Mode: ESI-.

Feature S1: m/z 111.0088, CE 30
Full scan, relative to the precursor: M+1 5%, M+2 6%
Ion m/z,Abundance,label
111.0091,999,precursor
67.0190,314,C4H3O- loss of CO2
83.0142,107,C4H3O2- loss of CO
54.9472,67,
C5H3O3-; most likely C5H4O3 as [M-H]-. No structure assigned. Retention 7.0 min.
Ranked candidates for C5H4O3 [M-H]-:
5-oxo-2H-furan-3-carbaldehyde, O=CC1=CC(=O)OC1 0.12
3-Furoic acid, O=C(O)c1ccoc1 0.07
Itaconic anhydride, C=C1CC(=O)OC1=O 0.06
not listed 0.75

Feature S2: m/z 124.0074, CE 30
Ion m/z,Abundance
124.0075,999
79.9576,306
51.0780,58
C2H6NO3S-; most likely C2H7NO3S as [M-H]-. No structure assigned. A better scan would help confirm this. Retention 7.0 min.
Ranked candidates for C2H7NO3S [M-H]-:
Taurine, NCCS(=O)(=O)O 0.43
N-hydroxyethanesulfonimidic acid, CCS(=O)(O)=NO 0.03
dimethylsulfamic acid, CN(C)S(=O)(=O)O 0.03
not listed 0.51

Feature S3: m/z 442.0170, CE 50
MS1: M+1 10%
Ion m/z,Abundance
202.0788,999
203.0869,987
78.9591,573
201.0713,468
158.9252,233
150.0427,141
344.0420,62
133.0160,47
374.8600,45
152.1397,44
Probably not a sample metabolite as such: copper adduct ion, CuC14H19O12-. Retention 7.1 min.

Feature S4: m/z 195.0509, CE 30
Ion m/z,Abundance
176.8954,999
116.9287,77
Tentative composition C6H11O7-. The spectrum may be mixed. Retention 7.1 min.

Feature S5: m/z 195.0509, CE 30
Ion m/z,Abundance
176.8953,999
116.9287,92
Tentative composition C6H11O7-. The spectrum may be mixed. Retention 7.0 min.

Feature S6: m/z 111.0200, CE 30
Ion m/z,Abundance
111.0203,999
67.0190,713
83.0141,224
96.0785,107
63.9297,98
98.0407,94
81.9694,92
By mass alone: 83.0141 C4H3O2-, 67.0190 C4H3O-. Formula: undetermined. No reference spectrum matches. The spectrum may be mixed. Retention 7.1 min.

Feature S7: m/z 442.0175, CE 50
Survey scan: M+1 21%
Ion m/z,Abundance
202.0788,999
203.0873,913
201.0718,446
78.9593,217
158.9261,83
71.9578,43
Probably not a sample metabolite as such: copper adduct ion, CuC14H19O12-. Retention 7.0 min.

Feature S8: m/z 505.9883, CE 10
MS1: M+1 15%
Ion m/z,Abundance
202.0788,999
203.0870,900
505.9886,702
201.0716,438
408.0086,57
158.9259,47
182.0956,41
Probably not a sample metabolite as such: copper adduct ion, CuC13H18N3O12Cl-. Retention 7.0 min.

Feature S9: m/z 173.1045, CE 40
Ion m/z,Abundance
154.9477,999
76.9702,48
Ion formula C6H13N4O2-; adduct and structure open. A better scan would help confirm this. Much of the strong signal is not assigned to this ion. The spectrum may be mixed. Retention 7.1 min.

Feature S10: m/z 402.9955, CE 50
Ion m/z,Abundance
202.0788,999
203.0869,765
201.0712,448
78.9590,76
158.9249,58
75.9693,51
Ion formula C9H13N2O12P2-; adduct and structure open. A better scan would help confirm this. Much of the strong signal is not assigned to this ion. Retention 7.0 min.

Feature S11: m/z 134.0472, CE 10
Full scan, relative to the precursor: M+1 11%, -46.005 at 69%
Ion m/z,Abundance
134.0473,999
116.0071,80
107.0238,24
Tentative composition C5H4N5-. Retention 7.0 min.

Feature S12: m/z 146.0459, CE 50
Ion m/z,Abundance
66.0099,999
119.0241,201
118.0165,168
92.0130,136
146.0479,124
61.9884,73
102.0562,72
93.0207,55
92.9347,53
Ion formula C5H8NO4-; adduct and structure open. The spectrum may be mixed. Retention 7.1 min.

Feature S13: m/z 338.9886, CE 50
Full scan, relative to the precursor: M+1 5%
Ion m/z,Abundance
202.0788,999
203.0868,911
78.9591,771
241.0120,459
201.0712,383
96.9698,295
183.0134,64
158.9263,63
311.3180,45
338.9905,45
Tentative composition C6H13O12P2-. Much of the strong signal is not assigned to this ion. Retention 7.1 min.

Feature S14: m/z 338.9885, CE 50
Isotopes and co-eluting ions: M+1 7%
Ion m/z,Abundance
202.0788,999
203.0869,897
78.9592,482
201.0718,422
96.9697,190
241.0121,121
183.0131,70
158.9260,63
Tentative composition C6H13O12P2-. Much of the strong signal is not assigned to this ion. Retention 7.0 min.

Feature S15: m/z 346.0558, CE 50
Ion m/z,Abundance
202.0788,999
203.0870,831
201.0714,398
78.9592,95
Tentative composition C10H13N5O7P-. Much of the strong signal is not assigned to this ion. Retention 7.1 min.

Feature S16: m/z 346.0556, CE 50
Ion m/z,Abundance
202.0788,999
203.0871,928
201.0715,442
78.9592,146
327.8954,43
Tentative composition C10H13N5O7P-. Much of the strong signal is not assigned to this ion. Retention 7.0 min.

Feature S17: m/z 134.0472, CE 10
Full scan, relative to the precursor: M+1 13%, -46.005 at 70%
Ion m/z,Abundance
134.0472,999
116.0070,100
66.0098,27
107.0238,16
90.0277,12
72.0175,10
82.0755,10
Ion formula C5H4N5-; adduct and structure open. Retention 7.1 min.

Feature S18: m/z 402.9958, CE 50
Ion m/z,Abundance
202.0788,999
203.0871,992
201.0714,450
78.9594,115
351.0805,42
Ion formula C9H13N2O12P2-; adduct and structure open. A better scan would help confirm this. Much of the strong signal is not assigned to this ion. Retention 7.1 min.

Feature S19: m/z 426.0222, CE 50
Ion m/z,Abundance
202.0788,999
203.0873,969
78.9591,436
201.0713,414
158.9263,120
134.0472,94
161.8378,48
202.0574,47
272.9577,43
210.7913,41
By mass alone: 134.0472 C5H4N5-. Candidate ion formulas, none certain: C17H18BrClN3O3- 0.27. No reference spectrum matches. Retention 7.0 min.

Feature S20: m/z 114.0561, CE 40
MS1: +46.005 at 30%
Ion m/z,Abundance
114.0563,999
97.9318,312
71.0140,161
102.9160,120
Tentative composition C5H8NO2-. Retention 7.0 min.

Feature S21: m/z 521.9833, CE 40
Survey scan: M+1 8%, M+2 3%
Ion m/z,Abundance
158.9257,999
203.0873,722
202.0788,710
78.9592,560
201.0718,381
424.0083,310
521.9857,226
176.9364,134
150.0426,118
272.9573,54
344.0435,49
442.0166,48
Ion formula C10H15N5O14P3-; adduct and structure open. Retention 7.0 min.

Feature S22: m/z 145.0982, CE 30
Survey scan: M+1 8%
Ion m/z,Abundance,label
145.0983,999,precursor
66.0097,29,
83.0496,23,C5H7O- loss of CH6N2O
101.0608,22,C5H9O2- loss of CH4N2
Tentative composition C6H13N2O2-. Retention 7.0 min.

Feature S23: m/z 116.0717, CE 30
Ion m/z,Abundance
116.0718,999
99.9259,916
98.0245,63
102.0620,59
Tentative composition C5H10NO2-. Retention 7.0 min.

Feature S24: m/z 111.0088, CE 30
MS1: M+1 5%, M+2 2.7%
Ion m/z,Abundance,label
111.0090,999,precursor
67.0190,397,C4H3O- loss of CO2
83.0140,126,C4H3O2- loss of CO
74.8948,44,
C5H3O3-; most likely C5H4O3 as [M-H]-. No structure assigned. Retention 7.1 min.
Ranked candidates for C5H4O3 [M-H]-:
5-oxo-2H-furan-3-carbaldehyde, O=CC1=CC(=O)OC1 0.08
Itaconic anhydride, C=C1CC(=O)OC1=O 0.06
3-Furoic acid, O=C(O)c1ccoc1 0.05
not listed 0.81

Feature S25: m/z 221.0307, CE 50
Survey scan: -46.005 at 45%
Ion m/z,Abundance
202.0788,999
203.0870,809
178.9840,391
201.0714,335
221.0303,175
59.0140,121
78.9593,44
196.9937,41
Tentative composition C7H9O8-. This ion alone may not settle the call. Much of the strong signal is not assigned to this ion. Retention 7.0 min.

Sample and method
Instrument: Thermo Orbitrap Exploris 120
Run type: pooled QC
This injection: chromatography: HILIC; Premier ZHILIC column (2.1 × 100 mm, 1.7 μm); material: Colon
Data set: In Vivo Metabolic Flux Analysis of Glycolysis and the Pentose Phosphate Pathway Using U-¹³C-Glucose Stable Isotope Tracing
Accession: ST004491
